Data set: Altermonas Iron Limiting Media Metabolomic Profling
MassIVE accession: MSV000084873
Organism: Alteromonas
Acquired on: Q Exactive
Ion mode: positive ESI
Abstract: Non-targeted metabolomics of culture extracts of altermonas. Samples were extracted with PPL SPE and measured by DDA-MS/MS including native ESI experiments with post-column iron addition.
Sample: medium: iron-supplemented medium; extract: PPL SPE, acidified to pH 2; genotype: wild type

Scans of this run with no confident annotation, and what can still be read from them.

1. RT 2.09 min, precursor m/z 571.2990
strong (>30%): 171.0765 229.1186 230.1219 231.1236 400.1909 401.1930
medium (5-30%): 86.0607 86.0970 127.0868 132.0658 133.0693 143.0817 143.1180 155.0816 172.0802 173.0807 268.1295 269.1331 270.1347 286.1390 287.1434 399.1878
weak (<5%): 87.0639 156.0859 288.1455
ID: Small ions: 171.0765 C7H11N2O3+, 143.1180 C7H15N2O+, 143.0817 C6H11N2O2+, 132.0658 C5H10NO3+, 127.0868 C6H11N2O+, 86.0970 C5H12N+, 86.0607 C4H8NO+.

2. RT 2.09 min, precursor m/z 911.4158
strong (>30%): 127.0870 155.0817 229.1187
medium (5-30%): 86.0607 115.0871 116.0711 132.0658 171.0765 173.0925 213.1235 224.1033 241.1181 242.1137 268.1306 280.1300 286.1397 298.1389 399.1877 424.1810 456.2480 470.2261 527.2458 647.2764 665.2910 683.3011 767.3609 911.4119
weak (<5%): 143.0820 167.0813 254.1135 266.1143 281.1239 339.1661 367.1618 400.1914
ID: Small ions: 173.0925 C7H13N2O3+, 171.0765 C7H11N2O3+, 155.0817 C7H11N2O2+, 132.0658 C5H10NO3+, 127.0870 C6H11N2O+, 116.0711 C5H10NO2+, 115.0871 C5H11N2O+, 86.0607 C4H8NO+.

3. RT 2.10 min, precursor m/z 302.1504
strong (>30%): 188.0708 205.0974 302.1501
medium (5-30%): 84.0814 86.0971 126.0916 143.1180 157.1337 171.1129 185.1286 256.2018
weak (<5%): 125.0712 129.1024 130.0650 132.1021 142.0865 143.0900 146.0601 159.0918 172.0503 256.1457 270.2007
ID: [M+H]+ of C16H19N3O3; probably prolyltryptophan, O=C(O)C(Cc1c[nH]c2ccccc12)NC(=O)C1CCCN1 or a near isomer. Estimated probability 0.70.
Assigned peaks: m/z 302.1501 C16H20N3O3+ (precursor); m/z 256.1457 C15H18N3O+; m/z 205.0974 C11H13N2O2+; m/z 188.0708 C11H10NO2+; m/z 172.0503 C9H6N3O+; m/z 171.1129 C8H15N2O2+; m/z 159.0918 C10H11N2+; m/z 146.0601 C9H8NO+; m/z 143.1180 C7H15N2O+; m/z 142.0865 C7H12NO2+; m/z 132.1021 C6H14NO2+; m/z 130.0650 C9H8N+; m/z 129.1024 C6H13N2O+; m/z 126.0916 C7H12NO+; m/z 125.0712 C6H9N2O+; m/z 86.0971 C5H12N+; m/z 84.0814 C5H10N+
Chance of each structure for C16H19N3O3 [M+H]+: prolyltryptophan, O=C(O)C(Cc1c[nH]c2ccccc12)NC(=O)C1CCCN1 (0.70); not listed (0.30)

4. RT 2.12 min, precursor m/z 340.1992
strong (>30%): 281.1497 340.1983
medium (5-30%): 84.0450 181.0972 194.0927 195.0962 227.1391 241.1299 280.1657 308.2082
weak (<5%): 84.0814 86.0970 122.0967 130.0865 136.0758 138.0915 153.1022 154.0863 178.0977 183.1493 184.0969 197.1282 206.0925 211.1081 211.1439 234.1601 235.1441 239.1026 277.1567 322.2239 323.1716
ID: Ion formula probably C15H26N5O4+. Estimated probability 0.86.
Assigned peaks: m/z 340.1983 C15H26N5O4+ (precursor); m/z 323.1716 C15H23N4O4+; m/z 281.1497 C14H21N2O4+; m/z 280.1657 C14H22N3O3+; m/z 241.1299 C10H17N4O3+; m/z 239.1026 C11H15N2O4+; m/z 235.1441 C13H19N2O2+; m/z 234.1601 C13H20N3O+; m/z 227.1391 C11H19N2O3+; m/z 211.1439 C11H19N2O2+; m/z 211.1081 C10H15N2O3+; m/z 206.0925 C10H12N3O2+; m/z 197.1282 C10H17N2O2+; m/z 194.0927 C9H12N3O2+; m/z 184.0969 C9H14NO3+; m/z 183.1493 C10H19N2O+; m/z 181.0972 C9H13N2O2+; m/z 178.0977 C9H12N3O+; m/z 154.0863 C8H12NO2+; m/z 153.1022 C8H13N2O+; m/z 138.0915 C8H12NO+; m/z 136.0758 C8H10NO+; m/z 130.0865 C6H12NO2+; m/z 122.0967 C8H12N+; m/z 86.0970 C5H12N+; m/z 84.0814 C5H10N+; m/z 84.0450 C4H6NO+

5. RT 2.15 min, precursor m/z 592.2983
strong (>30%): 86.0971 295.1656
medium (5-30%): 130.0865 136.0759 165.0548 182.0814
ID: Small ions: 136.0759 C8H10NO+, 130.0865 C6H12NO2+, 86.0971 C5H12N+.

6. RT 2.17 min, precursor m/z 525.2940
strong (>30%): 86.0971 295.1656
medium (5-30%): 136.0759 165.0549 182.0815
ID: Small ions: 136.0759 C8H10NO+, 86.0971 C5H12N+.

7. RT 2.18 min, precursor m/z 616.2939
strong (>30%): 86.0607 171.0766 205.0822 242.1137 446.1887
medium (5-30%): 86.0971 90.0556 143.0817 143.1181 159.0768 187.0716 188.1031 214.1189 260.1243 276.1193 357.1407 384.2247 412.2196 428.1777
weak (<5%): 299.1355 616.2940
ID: C25H42N7O11+; most likely C25H41N7O11 as [M+H]+. No structure assigned. A better scan would help confirm this. Estimated probability 0.89.
Assigned peaks: m/z 616.2940 C25H42N7O11+ (precursor); m/z 446.1887 C17H28N5O9+; m/z 428.1777 C17H26N5O8+; m/z 276.1193 C10H18N3O6+; m/z 260.1243 C10H18N3O5+; m/z 242.1137 C10H16N3O4+; m/z 214.1189 C9H16N3O3+; m/z 205.0822 C7H13N2O5+; m/z 188.1031 C7H14N3O3+; m/z 187.0716 C7H11N2O4+; m/z 171.0766 C7H11N2O3+; m/z 159.0768 C6H11N2O3+; m/z 143.1181 C7H15N2O+; m/z 143.0817 C6H11N2O2+; m/z 90.0556 C3H8NO2+; m/z 86.0971 C5H12N+; m/z 86.0607 C4H8NO+

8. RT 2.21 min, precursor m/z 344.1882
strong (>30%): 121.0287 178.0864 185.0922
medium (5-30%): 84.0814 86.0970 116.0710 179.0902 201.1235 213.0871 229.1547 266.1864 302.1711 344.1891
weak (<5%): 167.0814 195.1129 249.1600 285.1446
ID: Small ions: 116.0710 C5H10NO2+, 86.0970 C5H12N+, 84.0814 C5H10N+.

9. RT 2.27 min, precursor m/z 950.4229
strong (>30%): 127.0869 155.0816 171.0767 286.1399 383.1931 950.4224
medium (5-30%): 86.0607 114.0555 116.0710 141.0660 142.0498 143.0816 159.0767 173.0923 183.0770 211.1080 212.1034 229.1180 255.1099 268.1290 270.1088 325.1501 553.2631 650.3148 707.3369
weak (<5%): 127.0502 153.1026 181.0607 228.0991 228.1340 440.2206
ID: Small ions: 173.0923 C7H13N2O3+, 171.0767 C7H11N2O3+, 159.0767 C6H11N2O3+, 155.0816 C7H11N2O2+, 143.0816 C6H11N2O2+, 142.0498 C6H8NO3+, 141.0660 C6H9N2O2+, 127.0869 C6H11N2O+, 116.0710 C5H10NO2+, 114.0555 C5H8NO2+, 86.0607 C4H8NO+.

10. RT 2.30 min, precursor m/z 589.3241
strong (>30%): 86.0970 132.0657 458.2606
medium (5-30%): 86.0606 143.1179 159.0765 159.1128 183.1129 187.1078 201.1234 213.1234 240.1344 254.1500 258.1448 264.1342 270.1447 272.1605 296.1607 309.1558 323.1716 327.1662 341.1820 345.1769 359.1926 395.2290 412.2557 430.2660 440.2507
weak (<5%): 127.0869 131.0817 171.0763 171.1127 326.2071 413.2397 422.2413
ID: Small ions: 159.0765 C6H11N2O3+, 132.0657 C5H10NO3+, 86.0970 C5H12N+, 86.0606 C4H8NO+.

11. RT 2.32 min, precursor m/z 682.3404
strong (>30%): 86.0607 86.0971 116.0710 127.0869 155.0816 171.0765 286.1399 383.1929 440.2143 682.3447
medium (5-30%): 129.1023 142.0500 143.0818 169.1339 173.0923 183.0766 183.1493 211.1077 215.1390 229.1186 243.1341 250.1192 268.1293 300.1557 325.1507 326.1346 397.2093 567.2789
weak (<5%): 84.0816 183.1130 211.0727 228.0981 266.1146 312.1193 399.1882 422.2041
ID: Small ions: 173.0923 C7H13N2O3+, 171.0765 C7H11N2O3+, 169.1339 C9H17N2O+, 155.0816 C7H11N2O2+, 143.0818 C6H11N2O2+, 142.0500 C6H8NO3+, 129.1023 C6H13N2O+, 127.0869 C6H11N2O+, 116.0710 C5H10NO2+, 86.0971 C5H12N+, 86.0607 C4H8NO+.

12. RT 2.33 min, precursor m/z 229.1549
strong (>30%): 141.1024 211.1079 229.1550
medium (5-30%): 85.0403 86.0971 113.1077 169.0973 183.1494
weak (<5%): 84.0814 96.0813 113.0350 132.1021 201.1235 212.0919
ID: C11H21N2O3+; most likely C11H20N2O3 as [M+H]+. No structure assigned. Likely class: Carboxylic acids and derivatives. Estimated probability 0.93.
Assigned peaks: m/z 229.1550 C11H21N2O3+ (precursor); m/z 201.1235 C9H17N2O3+; m/z 183.1494 C10H19N2O+; m/z 169.0973 C8H13N2O2+; m/z 141.1024 C7H13N2O+; m/z 132.1021 C6H14NO2+; m/z 113.1077 C6H13N2+; m/z 113.0350 C4H5N2O2+; m/z 96.0813 C6H10N+; m/z 86.0971 C5H12N+; m/z 85.0403 C3H5N2O+; m/z 84.0814 C5H10N+

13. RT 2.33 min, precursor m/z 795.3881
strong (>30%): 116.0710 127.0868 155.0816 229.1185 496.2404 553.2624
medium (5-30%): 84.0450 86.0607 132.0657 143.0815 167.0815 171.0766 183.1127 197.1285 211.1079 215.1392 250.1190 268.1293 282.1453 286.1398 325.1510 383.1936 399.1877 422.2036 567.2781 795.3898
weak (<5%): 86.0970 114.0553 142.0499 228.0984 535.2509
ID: Ion formula probably C35H55N8O13+. Estimated probability 0.69.
Assigned peaks: m/z 795.3898 C35H55N8O13+ (precursor); m/z 286.1398 C12H20N3O5+; m/z 282.1453 C13H20N3O4+; m/z 268.1293 C12H18N3O4+; m/z 250.1190 C12H16N3O3+; m/z 229.1185 C10H17N2O4+; m/z 228.0984 C9H14N3O4+; m/z 215.1392 C10H19N2O3+; m/z 211.1079 C10H15N2O3+; m/z 197.1285 C10H17N2O2+; m/z 183.1127 C9H15N2O2+; m/z 171.0766 C7H11N2O3+; m/z 167.0815 C8H11N2O2+; m/z 155.0816 C7H11N2O2+; m/z 143.0815 C6H11N2O2+; m/z 142.0499 C6H8NO3+; m/z 132.0657 C5H10NO3+; m/z 127.0868 C6H11N2O+; m/z 116.0710 C5H10NO2+; m/z 114.0553 C5H8NO2+; m/z 86.0970 C5H12N+; m/z 86.0607 C4H8NO+; m/z 84.0450 C4H6NO+

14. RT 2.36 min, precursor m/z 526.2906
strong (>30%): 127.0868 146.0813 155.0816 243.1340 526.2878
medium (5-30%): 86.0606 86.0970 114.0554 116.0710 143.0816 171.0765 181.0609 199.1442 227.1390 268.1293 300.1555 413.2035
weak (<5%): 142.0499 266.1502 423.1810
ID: Small ions: 171.0765 C7H11N2O3+, 146.0813 C6H12NO3+, 143.0816 C6H11N2O2+, 127.0868 C6H11N2O+, 116.0710 C5H10NO2+, 114.0554 C5H8NO2+, 86.0970 C5H12N+, 86.0606 C4H8NO+. Tentative formulas, best first: C29H40N3O6+ (score 0.27, explains 94%).

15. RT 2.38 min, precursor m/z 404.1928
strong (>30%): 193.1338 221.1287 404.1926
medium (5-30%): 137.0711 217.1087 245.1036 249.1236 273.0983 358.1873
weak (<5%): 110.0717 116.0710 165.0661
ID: C19H26N5O5+; most likely C19H25N5O5 as [M+H]+. No structure assigned. Estimated probability 0.74.
Assigned peaks: m/z 404.1926 C19H26N5O5+ (precursor); m/z 358.1873 C18H24N5O3+; m/z 273.0983 C13H13N4O3+; m/z 249.1236 C13H17N2O3+; m/z 245.1036 C12H13N4O2+; m/z 221.1287 C12H17N2O2+; m/z 217.1087 C11H13N4O+; m/z 193.1338 C11H17N2O+; m/z 165.0661 C8H9N2O2+; m/z 137.0711 C7H9N2O+; m/z 116.0710 C5H10NO2+; m/z 110.0717 C5H8N3+

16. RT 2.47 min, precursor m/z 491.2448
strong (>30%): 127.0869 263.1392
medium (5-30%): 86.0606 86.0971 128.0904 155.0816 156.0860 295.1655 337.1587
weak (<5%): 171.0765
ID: Small ions: 127.0869 C6H11N2O+, 86.0971 C5H12N+, 86.0606 C4H8NO+.
